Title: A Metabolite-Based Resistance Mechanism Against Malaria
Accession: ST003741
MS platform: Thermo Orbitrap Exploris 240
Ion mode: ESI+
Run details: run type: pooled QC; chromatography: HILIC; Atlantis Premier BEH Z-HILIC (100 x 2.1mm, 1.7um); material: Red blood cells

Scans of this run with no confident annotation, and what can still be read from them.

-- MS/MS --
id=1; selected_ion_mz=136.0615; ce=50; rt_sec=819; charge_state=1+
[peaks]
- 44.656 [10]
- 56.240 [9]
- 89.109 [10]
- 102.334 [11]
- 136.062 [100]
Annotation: Best ion formula, uncertain: C5H6N5+. This scan alone may not settle the call.

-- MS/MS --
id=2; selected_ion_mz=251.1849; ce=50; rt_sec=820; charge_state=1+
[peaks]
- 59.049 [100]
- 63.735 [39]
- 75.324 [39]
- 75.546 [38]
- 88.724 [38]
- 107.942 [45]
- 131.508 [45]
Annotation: The ion is C12H27O5+. This scan alone may not settle the call. Much of the strong signal is not assigned to this ion.

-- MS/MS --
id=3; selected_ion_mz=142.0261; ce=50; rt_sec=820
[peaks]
- 44.049 [100] "C2H6N+ (H3PO4 lost)"
- 68.620 [31]
Annotation: The ion is C2H9NO4P+. This scan alone may not settle the call. Estimated probability 0.98. The spectrum may be mixed.
Possible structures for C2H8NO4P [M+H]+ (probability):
  Ethanolamine phosphate, NCCOP(=O)(O)O, p=14%
  not listed, p=86%

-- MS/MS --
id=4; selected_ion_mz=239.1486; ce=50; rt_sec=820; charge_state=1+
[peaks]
- 56.719 [23]
- 67.308 [18]
- 89.060 [100] "C4H9O2+"
- 98.527 [22]
- 112.305 [18]
Annotation: The ion is C10H23O6+. This scan alone may not settle the call. Estimated probability 0.96.
Possible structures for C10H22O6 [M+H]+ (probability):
  pentaethylene glycol, OCCOCCOCCOCCOCCO, p=41%
  not listed, p=59%

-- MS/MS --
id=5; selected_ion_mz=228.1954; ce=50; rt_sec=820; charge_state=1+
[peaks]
- 55.054 [100] "C4H7+"
- 68.676 [77]
- 95.085 [98] "C7H11+"
Annotation: The ion is C13H26NO2+. This scan alone may not settle the call. Estimated probability 0.97.

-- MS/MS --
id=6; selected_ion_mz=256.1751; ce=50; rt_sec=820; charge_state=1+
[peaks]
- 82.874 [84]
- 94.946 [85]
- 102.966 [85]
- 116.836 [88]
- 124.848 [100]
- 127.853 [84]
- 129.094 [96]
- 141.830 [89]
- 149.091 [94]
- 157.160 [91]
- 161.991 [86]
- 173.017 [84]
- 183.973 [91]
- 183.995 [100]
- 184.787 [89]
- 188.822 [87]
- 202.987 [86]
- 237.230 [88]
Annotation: Best ion formula, uncertain: C10H26NO6+. This ion alone may not settle the call. Much of the strong signal is not assigned to this ion.

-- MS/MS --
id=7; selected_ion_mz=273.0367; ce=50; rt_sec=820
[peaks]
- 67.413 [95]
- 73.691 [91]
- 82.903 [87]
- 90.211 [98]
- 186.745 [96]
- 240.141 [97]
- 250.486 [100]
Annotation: The ion is C7H14O9P+. This scan alone may not settle the call. Much of the strong signal is not assigned to this ion. The spectrum may be mixed.

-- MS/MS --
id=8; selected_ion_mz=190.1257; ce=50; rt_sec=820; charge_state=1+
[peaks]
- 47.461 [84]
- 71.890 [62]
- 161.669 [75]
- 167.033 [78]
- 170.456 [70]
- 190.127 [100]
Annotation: The ion is C9H20NOS+. This scan alone may not settle the call. Much of the strong signal is not assigned to this ion.

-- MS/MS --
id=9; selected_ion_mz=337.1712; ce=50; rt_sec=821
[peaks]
- 70.065 [100] "C4H8N+"
- 72.055 [19]
- 82.879 [19]
- 97.029 [25] "C5H5O2+"
- 114.102 [19] "C5H12N3+"
- 118.056 [18]
- 191.951 [19]
- 337.172 [44] "C12H25N4O7+ precursor"
Annotation: Likely formula C12H24N4O7 ([M+H]+, ion C12H25N4O7+). This scan alone may not settle the call. Estimated probability 0.87.

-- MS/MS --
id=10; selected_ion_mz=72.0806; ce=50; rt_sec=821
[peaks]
- 40.523 [5]
- 44.049 [11] "C2H6N+ (C2H4 lost)"
- 49.619 [4]
- 52.542 [4]
- 55.054 [12] "C4H7+ (NH3 lost)"
- 72.081 [100] "C4H10N+ precursor"
Annotation: Likely formula C4H9N ([M+H]+, ion C4H10N+). Estimated probability 0.88.
Possible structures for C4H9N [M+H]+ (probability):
  Pyrrolidine, C1CCNC1, p=18%
  butan-1-imine, CCCC=N, p=3%
  not listed, p=79%

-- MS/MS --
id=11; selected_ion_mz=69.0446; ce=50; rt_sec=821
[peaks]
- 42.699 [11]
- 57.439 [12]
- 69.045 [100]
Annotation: The ion is C3H5N2+. May be an in-source fragment.

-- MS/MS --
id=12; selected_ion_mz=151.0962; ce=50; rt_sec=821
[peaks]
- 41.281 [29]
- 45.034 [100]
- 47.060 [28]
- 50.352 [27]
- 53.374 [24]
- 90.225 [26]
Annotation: The ion is C6H15O4+. This scan alone may not settle the call. Much of the strong signal is not assigned to this ion.

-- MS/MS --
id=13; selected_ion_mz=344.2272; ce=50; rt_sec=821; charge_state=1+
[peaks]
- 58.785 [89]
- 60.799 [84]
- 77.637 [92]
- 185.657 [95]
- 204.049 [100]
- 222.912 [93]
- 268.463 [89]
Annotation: Best ion formula, uncertain: C14H34NO8+. This scan alone may not settle the call. Much of the strong signal is not assigned to this ion.

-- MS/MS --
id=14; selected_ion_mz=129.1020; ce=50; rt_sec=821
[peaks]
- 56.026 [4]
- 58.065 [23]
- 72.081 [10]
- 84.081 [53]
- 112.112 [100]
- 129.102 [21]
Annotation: Likely formula C6H12N2O ([M+H]+, ion C6H13N2O+).

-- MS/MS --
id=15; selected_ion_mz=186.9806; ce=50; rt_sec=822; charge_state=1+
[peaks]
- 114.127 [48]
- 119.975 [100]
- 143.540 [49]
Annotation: Reads as inorganic or metal-containing ion. This scan alone may not settle the call. Estimated probability 0.78.

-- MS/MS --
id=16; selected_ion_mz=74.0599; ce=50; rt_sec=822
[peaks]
- 46.065 [100] "C2H8N+ (CO lost)"
- 56.049 [6] "C3H6N+ (H2O lost)"
- 74.060 [9] "C3H8NO+ precursor"
Annotation: Tentatively Dimethylformamide, CN(C)C=O (C3H7NO, [M+H]+). Estimated probability 0.53. The spectrum may be mixed.
Possible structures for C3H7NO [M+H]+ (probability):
  Dimethylformamide, CN(C)C=O, p=53%
  N-Methylacetamide, CNC(C)=O, p=13%
  Aminoacetone, CC(=O)CN, p=4%
  Propanamide, CCC(N)=O, p=3%
  not listed, p=27%

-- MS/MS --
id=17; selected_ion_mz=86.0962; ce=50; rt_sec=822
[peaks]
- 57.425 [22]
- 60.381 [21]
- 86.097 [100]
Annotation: The ion is C5H12N+. This scan alone may not settle the call.

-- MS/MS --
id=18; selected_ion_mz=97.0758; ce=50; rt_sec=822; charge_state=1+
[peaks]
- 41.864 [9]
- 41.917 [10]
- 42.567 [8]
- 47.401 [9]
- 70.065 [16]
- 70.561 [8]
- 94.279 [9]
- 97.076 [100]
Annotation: The ion is C5H9N2+. This scan alone may not settle the call.

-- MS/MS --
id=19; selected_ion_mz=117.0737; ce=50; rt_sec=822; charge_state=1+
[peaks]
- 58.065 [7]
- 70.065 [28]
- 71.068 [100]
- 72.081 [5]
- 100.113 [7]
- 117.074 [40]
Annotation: The ion is C5H10NO2+. What was isolated is the M+1 isotope of that ion.

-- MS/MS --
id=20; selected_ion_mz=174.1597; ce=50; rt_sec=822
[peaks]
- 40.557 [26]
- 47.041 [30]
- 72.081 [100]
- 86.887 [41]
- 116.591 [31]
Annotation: Best ion formula, uncertain: C8H20N3O+. Much of the strong signal is not assigned to this ion.

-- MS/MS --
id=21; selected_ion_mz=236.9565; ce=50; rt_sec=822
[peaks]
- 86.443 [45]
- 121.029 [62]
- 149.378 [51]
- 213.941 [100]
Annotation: Reads as inorganic or metal-containing ion. This scan alone may not settle the call. Estimated probability 0.78. The spectrum may be mixed.

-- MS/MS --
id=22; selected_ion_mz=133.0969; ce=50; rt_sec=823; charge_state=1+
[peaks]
- 70.065 [100] "C4H8N+ (CH5NO2 lost)"
- 115.086 [6] "C5H11N2O+ (H2O lost)"
- 116.070 [36] "C5H10NO2+ (NH3 lost)"
- 133.097 [3] "C5H13N2O2+ precursor"
Annotation: [M+H]+ of C5H12N2O2, probably Ornithine, NCCCC(N)C(=O)O. Class: Carboxylic acids and derivatives. Estimated probability 0.83.
Possible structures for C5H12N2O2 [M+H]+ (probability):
  Ornithine, NCCCC(N)C(=O)O, p=83%
  not listed, p=17%

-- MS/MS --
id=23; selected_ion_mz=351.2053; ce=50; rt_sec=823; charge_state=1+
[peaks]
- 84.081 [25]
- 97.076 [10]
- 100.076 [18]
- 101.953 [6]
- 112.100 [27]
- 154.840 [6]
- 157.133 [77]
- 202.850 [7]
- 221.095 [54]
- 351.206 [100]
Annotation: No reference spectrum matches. Formula candidates: C14H31N4O4S+ 0.80. Top candidate: [M+H]+ of C14H30N4O4S. Under C14H31N4O4S+: peaks explained: 221.095 C8H17N2O3S+, 157.133 C8H17N2O+, 100.076 C5H10NO+, 97.076 C5H9N2+, 84.081 C5H10N+.

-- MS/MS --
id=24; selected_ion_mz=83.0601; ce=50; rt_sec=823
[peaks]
- 42.034 [100] "C2H4N+ (C2H3N lost)"
- 46.428 [4]
- 59.626 [4]
- 83.060 [27] "C4H7N2+ precursor"
Annotation: The ion is C4H7N2+. This scan alone may not settle the call. Estimated probability 0.98.

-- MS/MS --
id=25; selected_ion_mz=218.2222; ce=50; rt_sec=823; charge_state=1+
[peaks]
- 84.081 [100] "C5H10N+"
- 86.096 [86] "C5H12N+"
- 112.113 [28] "C7H14N+"
- 144.102 [45]
Annotation: Best ion formula, uncertain: C11H28N3O+. Estimated probability 0.77.
